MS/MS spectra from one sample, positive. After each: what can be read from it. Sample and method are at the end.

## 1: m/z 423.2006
strong (>30%): 70.065 [C4H8N+] 72.081 [C4H10N+] 86.096 [C5H12N+] 116.071 [C5H10NO2+] 120.081 [C8H10N+] 423.200 [C18H32KN4O5+ (precursor)]
medium (5-30%): 70.029 [C3H4NO+] 84.081 [C5H10N+] 110.071 [C5H8N3+] 129.103 [C6H13N2O+] 132.102 [C6H14NO2+] 136.076 [C8H10NO+] 138.053 159.092 [C10H11N2+] 169.134 [C9H17N2O+] 181.074 [C7H14KN2O+] 197.129 [C10H17N2O2+] 213.124 [C10H17N2O3+] 242.954 254.248 [C16H32NO+] 286.279 326.148 [C13H25KN3O4+ loss of C5H7NO]
Best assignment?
Ion formula probably C18H32KN4O5+. Another ion of the same compound would help confirm this. Observed at 159 s.

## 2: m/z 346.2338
strong (>30%): 72.081 [C4H10N+] 86.096 [C5H12N+] 249.123
medium (5-30%): 70.065 [C4H8N+] 73.084 74.060 [C3H8NO+] 84.081 [C5H10N+] 87.100 98.096 [C6H12N+] 120.081 [C8H10N+] 129.102 [C6H13N2O+] 132.102 [C6H14NO2+] 142.123 [C8H16NO+] 155.118 [C8H15N2O+] 183.113 [C9H15N2O2+] 185.165 [C10H21N2O+] 186.169 187.144 [C9H19N2O2+] 203.118 214.163 215.139 [C10H19N2O3+] 233.150 [C10H21N2O4+]
Which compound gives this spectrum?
[M+H]+ of C16H31N3O5; a weak lead is Thr-Leu-Ile, CCC(C)C(NC(=O)C(CC(C)C)NC(=O)C(N)C(C)O)C(=O)O or something close to it. Observed at 160 s.

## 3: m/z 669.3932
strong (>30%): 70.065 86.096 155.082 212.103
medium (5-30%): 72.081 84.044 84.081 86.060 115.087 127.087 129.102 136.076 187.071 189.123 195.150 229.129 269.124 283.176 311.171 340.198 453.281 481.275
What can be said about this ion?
Small ions: 155.082 C7H11N2O2+, 136.076 C8H10NO+, 129.102 C6H13N2O+, 127.087 C6H11N2O+, 115.087 C5H11N2O+, 86.096 C5H12N+, 86.060 C4H8NO+, 84.081 C5H10N+, 84.044 C4H6NO+, 72.081 C4H10N+, 70.065 C4H8N+. Commonly read as 86.096 (leucine or isoleucine immonium), 70.065 (proline immonium), though other structures fit. Observed at 160 s.

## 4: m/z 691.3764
strong (>30%): 70.065 [C4H8N+] 86.096 [C5H12N+]
medium (5-30%): 62.952 71.069 72.081 [C4H10N+] 84.045 [C4H6NO+] 84.081 [C5H10N+] 86.060 [C4H8NO+] 87.100 110.071 [C5H8N3+] 116.071 [C5H10NO2+] 120.081 [C8H10N+] 127.087 [C6H11N2O+] 129.102 [C6H13N2O+] 136.076 [C8H10NO+] 143.082 [C6H11N2O2+] 169.097 [C8H13N2O2+] 171.076 [C7H11N2O3+] 183.114 [C9H15N2O2+] 213.123 [C10H17N2O3+] 475.265 611.878
What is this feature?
Ion formula probably C32H51N8O9+. Observed at 160 s.

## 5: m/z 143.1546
strong (>30%): 84.960 100.112 [C6H14N+ loss of C2H5N] 114.115
medium (5-30%): 72.081 [C4H10N+ loss of C4H9N] 79.018 85.076 [C4H9N2+ loss of C4H10] 97.008 98.096 [C6H12N+ loss of C2H7N] 102.013 102.970 115.119 120.024 121.966 122.019 143.154 [C8H19N2+ (precursor)]
weak (<5%): 88.023 98.060 99.044 101.115
Annotation?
Likely formula C8H18N2 ([M+H]+, ion C8H19N2+). Observed at 161 s.

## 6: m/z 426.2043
strong (>30%): 70.065 [C4H8N+] 86.096 [C5H12N+] 116.071 [C5H10NO2+] 120.081 [C8H10N+] 136.076 [C8H10NO+] 180.102 [C10H14NO2+]
medium (5-30%): 56.050 [C3H6N+] 72.081 [C4H10N+] 84.081 [C5H10N+] 110.071 [C5H8N3+] 129.102 [C6H13N2O+] 159.092 [C10H11N2+] 169.134 [C9H17N2O+] 181.105 197.129 [C10H17N2O2+] 213.123 [C10H17N2O3+] 233.129 [C13H17N2O2+] 244.100 [C11H18NO3S+] 249.123 [C13H17N2O3+] 261.127 283.144 [C17H19N2O2+] 313.122 [C14H21N2O4S+]
Best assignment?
Likely formula C20H31N3O5S ([M+H]+, ion C20H32N3O5S+). Observed at 162 s.

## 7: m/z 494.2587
strong (>30%): 60.045 [C2H6NO+] 70.065 [C4H8N+] 72.081 [C4H10N+] 84.081 [C5H10N+] 86.096 [C5H12N+] 136.076 [C8H10NO+] 182.081 [C9H12NO3+] 269.114 [C12H17N2O5+] 381.174 [C15H26N4NaO6+] 494.258 [C21H37N5NaO7+ (precursor)]
medium (5-30%): 84.045 [C4H6NO+] 110.071 [C5H8N3+] 116.071 [C5H10NO2+] 120.081 [C8H10N+] 129.102 [C6H13N2O+] 137.079 165.055 [C9H9O3+] 183.085 197.129 [C10H17N2O2+] 213.123 [C10H17N2O3+] 223.108 [C11H15N2O3+] 324.153 [C13H23N3NaO5+]
Annotation?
Likely formula C21H37N5O7 ([M+Na]+, ion C21H37N5NaO7+). Likely class: Carboxylic acids and derivatives. Another ion of the same compound would help confirm this. Observed at 162 s.

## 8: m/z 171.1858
strong (>30%): 100.112 [C6H14N+ loss of C4H9N] 142.147
medium (5-30%): 72.045 72.081 [C4H10N+ loss of C6H13N] 86.096 [C5H12N+ loss of C5H11N] 88.953 89.071 101.115 113.107 [C6H13N2+ loss of C4H10] 128.144 [C8H18N+ loss of C2H5N] 130.967 148.977 171.186 [C10H23N2+ (precursor)]
weak (<5%): 55.055 67.055 107.950 148.019 149.940 150.014
Identity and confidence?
Likely formula C10H22N2 ([M+H]+, ion C10H23N2+). Observed at 163 s.
Chance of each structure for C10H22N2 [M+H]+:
- N,N,N',N'-tetraethylethene-1,2-diamine, CCN(C=CN(CC)CC)CC: 17%
- none of these: 83%

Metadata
Source: Prevotella disiens
Instrument: Q Exactive
Preparation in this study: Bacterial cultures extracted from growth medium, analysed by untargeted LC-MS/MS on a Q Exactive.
Time: 72 h
Treatment: no bile acids (control)
Strain: G000613345 | Prevotella disiens A022
Material: bacterial culture
Title: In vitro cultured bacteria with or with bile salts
